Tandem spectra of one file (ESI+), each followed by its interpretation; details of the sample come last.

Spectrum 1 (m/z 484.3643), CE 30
data = [(126.022, 391), (135.117, 57, "C10H15+"), (213.164, 63, "C16H21+"), (323.274, 125, "C24H35+"), (341.285, 183, "C24H37O+"), (367.302, 63), (413.306, 999, "C27H41O3+ loss of H9NO3"), (431.317, 349, "C27H43O4+ loss of 2 H2O + NH3"), (466.300, 582), (484.362, 59, "precursor")]
-> Best ion formula, uncertain: C27H50NO6+. Class: Steroids and steroid derivatives. Confidence 0.69. The spectrum may be mixed. Retention time: 4.5 min.
Candidates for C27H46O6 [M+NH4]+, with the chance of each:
- CC(CCC(O)C(C)C(=O)O)C1CCC2C3C(O)CC4CC(O)CCC4(C)C3CC(O)C12C: 0.15
- other: 0.85

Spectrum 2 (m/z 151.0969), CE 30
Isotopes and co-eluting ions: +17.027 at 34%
data = [(89.060, 999, "C4H9O2+ loss of C2H6O2"), (107.070, 23), (133.087, 20), (151.098, 32, "precursor")]
-> [M+H]+ of C6H14O4, probably Triethylene glycol, OCCOCCOCCO. Class: Organooxygen compounds. Confidence 0.81. Retention time: 4.4 min.
Candidates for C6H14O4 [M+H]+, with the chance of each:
- Triethylene glycol, OCCOCCOCCO: 0.81
- other: 0.19

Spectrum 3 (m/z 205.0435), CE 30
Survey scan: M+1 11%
data = [(163.033, 999, "C8H7N2S+ loss of C2H2O"), (164.017, 103, "C8H6NOS+ loss of C2H3N"), (205.044, 668, "precursor")]
-> Ion C10H9N2OS+, likely [M+H]+ of C10H8N2OS; structure open. A better scan would help confirm this. Confidence 0.73. Retention time: 4.6 min.

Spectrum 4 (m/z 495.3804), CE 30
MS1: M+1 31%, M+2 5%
data = [(76.039, 85, "C2H6NO2+"), (147.117, 26), (158.081, 57, "C7H12NO3+"), (201.164, 45, "C15H21+"), (215.180, 47, "C16H23+"), (243.211, 28), (321.258, 97), (339.269, 178), (414.301, 999, "C26H40NO3+ loss of C2H11NO2"), (432.311, 193, "C26H42NO4+ loss of C2H9NO")]
-> Ion C28H51N2O5+, likely [M+NH4]+ of C28H47NO5; structure open. Class: Steroids and steroid derivatives. Confidence 0.73. Retention time: 4.5 min.
Candidates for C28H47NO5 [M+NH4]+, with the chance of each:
- CCOC(=O)CNC(=O)CCC(C)C1CCC2C3CCC4CC(O)CCC4(C)C3CC(O)C12C: 0.06
- CCOC(=O)CNC(=O)CCC(C)C1CCC2C3C(O)CC4CC(O)CCC4(C)C3CCC12C: 0.06
- CCOC1CCC2(C)C(C1)CC(O)C1C2CCC2(C)C(C(C)CCC(=O)NCC(=O)O)CCC12 (in silico): 0.03
- other: 0.85

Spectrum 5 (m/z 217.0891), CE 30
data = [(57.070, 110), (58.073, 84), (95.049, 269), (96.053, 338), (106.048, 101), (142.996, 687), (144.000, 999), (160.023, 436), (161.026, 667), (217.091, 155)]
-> Probably not a sample metabolite as such: magnesium adduct ion, MgC4H16N3O4Na+. Confidence 0.55. Retention time: 4.5 min.

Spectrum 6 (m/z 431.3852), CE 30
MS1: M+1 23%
data = [(67.054, 209, "C5H7+"), (81.070, 316, "C6H9+"), (83.086, 245, "C6H11+"), (95.086, 320, "C7H11+"), (107.085, 252, "C8H11+"), (151.076, 567, "C9H11O2+"), (158.082, 190, "C7H12NO3+"), (304.193, 219), (338.255, 210), (413.299, 999)]
-> Best ion formula, uncertain: C24H51N2O4+. A better scan would help confirm this. Confidence 0.77. Retention time: 4.4 min.

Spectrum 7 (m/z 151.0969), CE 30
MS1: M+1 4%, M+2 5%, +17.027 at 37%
data = [(89.060, 999, "C4H9O2+ loss of C2H6O2"), (103.066, 16), (107.071, 23), (123.081, 26), (133.086, 21), (151.097, 30, "precursor")]
-> [M+H]+ of C6H14O4, probably Triethylene glycol, OCCOCCOCCO. Confidence 0.81. Retention time: 4.4 min.
Candidates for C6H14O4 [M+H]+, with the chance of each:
- Triethylene glycol, OCCOCCOCCO: 0.81
- other: 0.19

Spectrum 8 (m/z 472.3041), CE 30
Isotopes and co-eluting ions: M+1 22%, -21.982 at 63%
data = [(118.071, 8), (118.080, 6), (197.053, 25), (454.294, 284, "C26H41NNaO4+ loss of H2O"), (472.305, 999, "precursor")]
-> Tentatively Glycoursodeoxycholic acid, CC(CCC(=O)NCC(=O)O)C1CCC2C3C(O)CC4CC(O)CCC4(C)C3CCC12C or a related isomer (C26H43NO5, [M+Na]+). Class: Steroids and steroid derivatives. A better scan would help confirm this. Confidence 0.60. Retention time: 4.6 min.
Candidates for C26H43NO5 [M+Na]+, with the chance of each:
- Glycoursodeoxycholic acid, CC(CCC(=O)NCC(=O)O)C1CCC2C3C(O)CC4CC(O)CCC4(C)C3CCC12C: 0.21
- glycodeoxycholic acid, CC(CCC(=O)NCC(=O)O)C1CCC2C3CCC4CC(O)CCC4(C)C3CC(O)C12C: 0.09
- Glycohyodeoxycholic acid, CC(CCC(=O)NCC(=O)O)C1CCC2C3CC(O)C4CC(O)CCC4(C)C3CCC12C: 0.06
- other: 0.64

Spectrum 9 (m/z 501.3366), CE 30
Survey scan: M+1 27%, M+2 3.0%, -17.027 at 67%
data = [(81.070, 25), (109.101, 22), (126.022, 360, "C2H8NO3S+"), (135.117, 31), (163.148, 24), (177.129, 18), (215.180, 18), (323.274, 107, "C24H35+"), (341.285, 191, "C24H37O+"), (466.300, 999, "C26H44NO4S+ loss of H2O + NH3")]
-> Tentatively Taurolithocholic acid, CC(CCC(=O)NCCS(=O)(=O)O)C1CCC2C3CCC4CC(O)CCC4(C)C3CCC12C (C26H45NO5S, [M+NH4]+). Class: Steroids and steroid derivatives. Confidence 0.59. Retention time: 4.4 min.
Candidates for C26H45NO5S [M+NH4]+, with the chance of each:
- Taurolithocholic acid, CC(CCC(=O)NCCS(=O)(=O)O)C1CCC2C3CCC4CC(O)CCC4(C)C3CCC12C: 0.59
- other: 0.41

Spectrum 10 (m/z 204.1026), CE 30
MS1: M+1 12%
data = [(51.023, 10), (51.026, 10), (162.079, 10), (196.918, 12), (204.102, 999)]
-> Best ion formula, uncertain: C12H14NO2+. Retention time: 4.4 min.

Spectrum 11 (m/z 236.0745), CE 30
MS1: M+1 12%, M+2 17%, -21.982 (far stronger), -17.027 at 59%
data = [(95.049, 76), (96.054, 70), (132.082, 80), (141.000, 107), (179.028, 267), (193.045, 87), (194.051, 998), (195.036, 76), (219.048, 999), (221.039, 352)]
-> [M+NH4]+ of C12H10O2S: Diphenylsulfone, O=S(=O)(c1ccccc1)c1ccccc1. Retention time: 4.4 min.

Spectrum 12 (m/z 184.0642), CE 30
data = [(86.097, 37), (104.107, 940, "C5H14NO+ loss of SO3"), (113.108, 14), (139.123, 17), (184.064, 999, "precursor")]
-> Tentatively choline sulfate, C[N+](C)(C)CCOS(=O)(=O)[O-] (C5H13NO4S, [M+H]+). Class: Organic sulfuric acids and derivatives. Confidence 0.63. Retention time: 4.6 min.
Candidates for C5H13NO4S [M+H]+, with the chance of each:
- choline sulfate, C[N+](C)(C)CCOS(=O)(=O)[O-]: 0.63
- CCCNCCOS(=O)(=O)O (in silico): 0.05
- other: 0.32

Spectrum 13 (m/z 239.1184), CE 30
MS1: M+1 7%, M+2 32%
data = [(89.060, 164), (133.086, 71), (144.081, 999, "C10H10N+ loss of C5H5NO"), (239.117, 85, "precursor")]
-> Best ion formula, uncertain: C15H15N2O+. Confidence 0.62. Retention time: 4.3 min.
Candidates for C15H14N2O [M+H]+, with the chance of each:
- O=c1ccccn1CCc1c[nH]c2ccccc12 (in silico): 0.11
- 1-[2-(1H-indol-3-yl)ethyl]pyrrole-2-carbaldehyde, O=Cc1cccn1CCc1c[nH]c2ccccc12: 0.05
- other: 0.84

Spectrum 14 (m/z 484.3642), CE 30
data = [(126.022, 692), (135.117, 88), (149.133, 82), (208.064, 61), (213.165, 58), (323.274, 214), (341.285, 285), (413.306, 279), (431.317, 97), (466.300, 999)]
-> Best ion formula, uncertain: C27H50NO6+. Some main peaks are unassigned, so the spectrum may be mixed. The spectrum may be mixed. Retention time: 4.5 min.

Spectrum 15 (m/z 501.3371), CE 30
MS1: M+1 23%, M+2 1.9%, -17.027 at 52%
data = [(121.101, 15), (126.022, 317, "C2H8NO3S+"), (135.117, 37), (149.132, 18), (197.005, 48), (208.064, 17), (304.160, 25), (323.274, 154, "C24H35+"), (341.285, 170, "C24H37O+"), (466.300, 999, "C26H44NO4S+ loss of H2O + NH3")]
-> Tentatively Taurolithocholic acid, CC(CCC(=O)NCCS(=O)(=O)O)C1CCC2C3CCC4CC(O)CCC4(C)C3CCC12C (C26H45NO5S, [M+NH4]+). Class: Steroids and steroid derivatives. Confidence 0.59. Retention time: 4.5 min.
Candidates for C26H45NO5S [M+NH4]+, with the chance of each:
- Taurolithocholic acid, CC(CCC(=O)NCCS(=O)(=O)O)C1CCC2C3CCC4CC(O)CCC4(C)C3CCC12C: 0.59
- other: 0.41

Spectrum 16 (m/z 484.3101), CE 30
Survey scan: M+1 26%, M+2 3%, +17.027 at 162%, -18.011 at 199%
data = [(95.086, 68, "C7H11+"), (126.022, 570, "C2H8NO3S+"), (135.117, 75, "C10H15+"), (213.164, 79, "C16H21+"), (323.274, 155, "C24H35+"), (341.285, 222, "C24H37O+"), (367.301, 74), (413.306, 999), (431.317, 359), (466.300, 700, "C26H44NO4S+ loss of H2O")]
-> The ion is C26H46NO5S+. Class: Steroids and steroid derivatives. Confidence 1.00. Retention time: 4.6 min.

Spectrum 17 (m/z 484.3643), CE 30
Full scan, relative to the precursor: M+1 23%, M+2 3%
data = [(126.022, 171), (145.102, 43, "C11H13+"), (213.164, 53, "C16H21+"), (323.274, 60, "C24H35+"), (341.286, 62, "C24H37O+"), (367.301, 61, "C26H39O+"), (413.306, 999, "C27H41O3+ loss of H9NO3"), (431.316, 349, "C27H43O4+ loss of 2 H2O + NH3"), (466.299, 220), (484.364, 69, "precursor")]
-> Likely CC(CCCC(CO)C(=O)O)C1CCC2C3C(O)CC4CC(O)CCC4(C)C3CC(O)C12C or a close isomer (C27H46O6, [M+NH4]+). Class: Steroids and steroid derivatives. Confidence 0.90. Retention time: 4.6 min.
Candidates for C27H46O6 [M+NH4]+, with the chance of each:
- CC(CCC(O)C(C)C(=O)O)C1CCC2C3C(O)CC4CC(O)CCC4(C)C3CC(O)C12C: 0.24
- CC(CCCC(CO)C(=O)O)C1CCC2C3C(O)CC4CC(O)CCC4(C)C3CC(O)C12C: 0.13
- CC(CC(O)CC(C)C1CCC2C3C(O)CC4CC(O)CCC4(C)C3CC(O)C12C)C(=O)O: 0.04
- CC(CCCC(C)C1CCC2C3C(O)CC4CC(O)C(O)CC4(C)C3CC(O)C12C)C(=O)O: 0.03
- other: 0.56

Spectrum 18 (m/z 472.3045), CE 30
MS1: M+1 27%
data = [(98.021, 15, "C2H5NNaO2+"), (118.071, 11), (118.079, 7), (454.294, 317, "C26H41NNaO4+ loss of H2O"), (454.366, 10), (472.305, 999, "precursor")]
-> Likely Glycoursodeoxycholic acid, CC(CCC(=O)NCC(=O)O)C1CCC2C3C(O)CC4CC(O)CCC4(C)C3CCC12C or a close isomer (C26H43NO5, [M+Na]+). Class: Steroids and steroid derivatives. Confidence 0.81. Retention time: 4.5 min.
Candidates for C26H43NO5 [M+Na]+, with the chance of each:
- Glycoursodeoxycholic acid, CC(CCC(=O)NCC(=O)O)C1CCC2C3C(O)CC4CC(O)CCC4(C)C3CCC12C: 0.28
- glycodeoxycholic acid, CC(CCC(=O)NCC(=O)O)C1CCC2C3CCC4CC(O)CCC4(C)C3CC(O)C12C: 0.11
- Glycohyodeoxycholic acid, CC(CCC(=O)NCC(=O)O)C1CCC2C3CC(O)C4CC(O)CCC4(C)C3CCC12C: 0.05
- other: 0.56

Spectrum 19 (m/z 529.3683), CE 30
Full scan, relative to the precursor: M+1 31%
data = [(126.022, 228, "C2H8NO3S+"), (249.952, 39), (297.171, 41, "C16H25O5+"), (312.181, 39), (341.284, 83), (395.199, 40), (399.154, 39), (458.301, 59), (466.301, 999, "C26H44NO4S+ loss of C2H9NO"), (529.363, 136, "precursor")]
-> Ion C28H53N2O5S+, likely [M+NH4]+ of C28H49NO5S; structure open. Class: Steroids and steroid derivatives. Confidence 0.83. Retention time: 4.5 min.
Candidates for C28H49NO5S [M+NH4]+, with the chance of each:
- CCOC1CCC2(C)C(CCC3C2CCC2(C)C(C(C)CCC(=O)NCCS(=O)(=O)O)CCC32)C1 (in silico): 0.22
- other: 0.78

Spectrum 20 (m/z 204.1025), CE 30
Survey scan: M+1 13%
data = [(51.023, 9, "C4H3+"), (51.026, 7), (107.073, 6, "C7H9N+•"), (204.102, 999, "precursor")]
-> Best ion formula, uncertain: C12H14NO2+. Confidence 0.70. Retention time: 4.5 min.

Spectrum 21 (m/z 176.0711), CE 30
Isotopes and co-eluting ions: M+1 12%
data = [(81.034, 999, "C5H5O+ loss of C5H5NO"), (176.071, 26, "precursor")]
-> The ion is C10H10NO2+. A better scan would help confirm this. Confidence 0.96. Retention time: 4.5 min.

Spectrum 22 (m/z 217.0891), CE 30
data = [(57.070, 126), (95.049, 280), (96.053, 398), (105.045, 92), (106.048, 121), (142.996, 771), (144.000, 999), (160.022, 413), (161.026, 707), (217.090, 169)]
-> Probably not a sample metabolite as such: magnesium adduct ion, MgC4H16N3O4Na+. Confidence 0.55. Retention time: 4.3 min.

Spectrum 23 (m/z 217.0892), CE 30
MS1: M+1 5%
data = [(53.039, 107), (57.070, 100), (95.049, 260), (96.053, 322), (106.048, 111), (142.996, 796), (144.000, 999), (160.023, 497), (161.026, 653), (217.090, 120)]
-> Probably not a sample metabolite as such: magnesium adduct ion, MgC4H16N3O4Na+. Confidence 0.55. Retention time: 4.4 min.

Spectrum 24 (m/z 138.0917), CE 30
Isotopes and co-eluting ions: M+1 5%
data = [(92.863, 8), (110.060, 145, "C6H8NO+ loss of C2H4"), (123.068, 18, "C7H9NO+•"), (138.092, 999, "precursor")]
-> Ion C8H12NO+, likely [M+H]+ of C8H11NO; structure open. Confidence 0.80. Retention time: 4.5 min.
Candidates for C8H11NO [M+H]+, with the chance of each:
- p-phenetidine, CCOc1ccc(N)cc1: 0.06
- o-phenetidine, CCOc1ccccc1N: 0.05
- 3-ethoxyaniline, CCOc1cccc(N)c1: 0.05
- other: 0.84

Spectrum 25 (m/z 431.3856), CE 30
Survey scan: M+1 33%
data = [(81.070, 770, "C6H9+"), (83.086, 668, "C6H11+"), (95.086, 709, "C7H11+"), (107.086, 684, "C8H11+"), (109.102, 663, "C8H13+"), (173.133, 882, "C13H17+"), (199.020, 946), (199.037, 580), (228.198, 591), (413.299, 999)]
-> Best ion formula, uncertain: C24H51N2O4+. A better scan would help confirm this. Confidence 0.77. Retention time: 4.4 min.

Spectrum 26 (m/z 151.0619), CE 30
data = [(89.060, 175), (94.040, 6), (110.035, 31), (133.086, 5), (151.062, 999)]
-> Best ion formula, uncertain: C6H7N4O+. A better scan would help confirm this. The spectrum may be mixed. Retention time: 4.5 min.

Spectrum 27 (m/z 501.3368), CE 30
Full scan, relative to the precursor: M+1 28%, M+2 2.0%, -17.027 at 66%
data = [(85.065, 14), (126.022, 280, "C2H8NO3S+"), (135.117, 36), (149.133, 18), (163.148, 15), (208.065, 16), (323.274, 99, "C24H35+"), (341.286, 144, "C24H37O+"), (370.207, 18), (466.300, 999, "C26H44NO4S+ loss of H2O + NH3")]
-> Tentatively Taurolithocholic acid, CC(CCC(=O)NCCS(=O)(=O)O)C1CCC2C3CCC4CC(O)CCC4(C)C3CCC12C (C26H45NO5S, [M+NH4]+). Confidence 0.60. Retention time: 4.7 min.
Candidates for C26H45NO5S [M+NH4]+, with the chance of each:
- Taurolithocholic acid, CC(CCC(=O)NCCS(=O)(=O)O)C1CCC2C3CCC4CC(O)CCC4(C)C3CCC12C: 0.60
- other: 0.40

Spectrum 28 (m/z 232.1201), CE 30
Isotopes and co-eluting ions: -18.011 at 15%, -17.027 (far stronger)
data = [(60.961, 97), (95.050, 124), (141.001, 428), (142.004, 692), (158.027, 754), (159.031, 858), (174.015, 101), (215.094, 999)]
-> Neutral losses: NH3 to 215.094. By mass alone: 95.050 C6H7O+. No formula scored well. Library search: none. Retention time: 4.6 min.

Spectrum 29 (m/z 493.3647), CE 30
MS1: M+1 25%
data = [(145.102, 153, "C11H13+"), (158.082, 275, "C7H12NO3+"), (196.778, 219), (309.259, 534), (337.253, 449), (355.264, 410), (373.276, 193, "C24H37O3+"), (412.287, 414, "C26H38NO3+ loss of C2H11NO2"), (430.296, 398, "C26H40NO4+ loss of C2H9NO"), (448.306, 999, "C26H42NO5+ loss of C2H7N")]
-> Ion C28H49N2O5+, likely [M+NH4]+ of C28H45NO5; structure open. Confidence 0.79. Retention time: 4.5 min.

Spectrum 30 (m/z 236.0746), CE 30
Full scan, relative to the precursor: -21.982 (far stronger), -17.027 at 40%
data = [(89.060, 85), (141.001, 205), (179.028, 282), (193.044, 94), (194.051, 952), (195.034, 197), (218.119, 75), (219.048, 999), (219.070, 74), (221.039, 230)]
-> [M+NH4]+ of C12H10O2S: Diphenylsulfone, O=S(=O)(c1ccccc1)c1ccccc1. Retention time: 4.5 min.

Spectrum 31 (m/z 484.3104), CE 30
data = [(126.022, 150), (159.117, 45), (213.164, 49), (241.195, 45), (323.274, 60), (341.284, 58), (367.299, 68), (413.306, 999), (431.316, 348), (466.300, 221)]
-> The ion is C26H46NO5S+. The spectrum may be mixed. Retention time: 4.5 min.

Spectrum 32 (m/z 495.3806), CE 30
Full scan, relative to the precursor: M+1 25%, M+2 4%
data = [(76.040, 88, "C2H6NO2+"), (135.117, 29), (158.082, 53, "C7H12NO3+"), (161.133, 25), (201.164, 56, "C15H21+"), (215.181, 49, "C16H23+"), (321.259, 110), (339.269, 180), (414.301, 999, "C26H40NO3+ loss of C2H11NO2"), (432.312, 191, "C26H42NO4+ loss of C2H9NO")]
-> Ion C28H51N2O5+, likely [M+NH4]+ of C28H47NO5; structure open. Class: Steroids and steroid derivatives. Confidence 0.74. Retention time: 4.5 min.
Candidates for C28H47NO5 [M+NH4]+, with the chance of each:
- CCOC(=O)CNC(=O)CCC(C)C1CCC2C3CCC4CC(O)CCC4(C)C3CC(O)C12C: 0.06
- CCOC(=O)CNC(=O)CCC(C)C1CCC2C3C(O)CC4CC(O)CCC4(C)C3CCC12C: 0.06
- CCOC1CCC2(C)C(C1)CC(O)C1C2CCC2(C)C(C(C)CCC(=O)NCC(=O)O)CCC12 (in silico): 0.03
- other: 0.85

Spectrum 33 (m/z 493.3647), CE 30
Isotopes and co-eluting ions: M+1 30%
data = [(145.101, 144, "C11H13+"), (158.082, 56, "C7H12NO3+"), (309.259, 580), (337.253, 261), (355.263, 388), (373.276, 152, "C27H35N+•"), (412.286, 155, "C26H38NO3+ loss of C2H11NO2"), (413.323, 49), (430.297, 321, "C26H40NO4+ loss of C2H9NO"), (448.307, 999, "C26H42NO5+ loss of C2H7N")]
-> Ion C28H49N2O5+, likely [M+NH4]+ of C28H45NO5; structure open. Confidence 0.81. Retention time: 4.4 min.

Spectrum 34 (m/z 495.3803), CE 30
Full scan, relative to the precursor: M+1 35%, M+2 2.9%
data = [(76.040, 75, "C2H6NO2+"), (104.071, 57, "C4H10NO2+"), (158.081, 46, "C7H12NO3+"), (215.180, 47, "C16H23+"), (321.258, 101), (338.258, 60), (339.269, 144), (414.301, 999, "C26H40NO3+ loss of C2H11NO2"), (432.312, 205, "C26H42NO4+ loss of C2H9NO"), (441.320, 153)]
-> Ion C28H51N2O5+, likely [M+NH4]+ of C28H47NO5; structure open. Class: Steroids and steroid derivatives. Confidence 0.73. Retention time: 4.7 min.
Candidates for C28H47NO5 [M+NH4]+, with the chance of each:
- CCOC(=O)CNC(=O)CCC(C)C1CCC2C3CCC4CC(O)CCC4(C)C3CC(O)C12C: 0.06
- CCOC(=O)CNC(=O)CCC(C)C1CCC2C3C(O)CC4CC(O)CCC4(C)C3CCC12C: 0.06
- CCOC1CCC2(C)C(C1)CC(O)C1C2CCC2(C)C(C(C)CCC(=O)NCC(=O)O)CCC12 (in silico): 0.03
- other: 0.85

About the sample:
Organism or sample type: Homo sapiens
MS platform: Thermo Q Exactive Plus Orbitrap
Material: jejunum lumen supernatant
Method: HILIC, positive mode
Time: time point 10
Run details: factor: Time point 10
Dataset: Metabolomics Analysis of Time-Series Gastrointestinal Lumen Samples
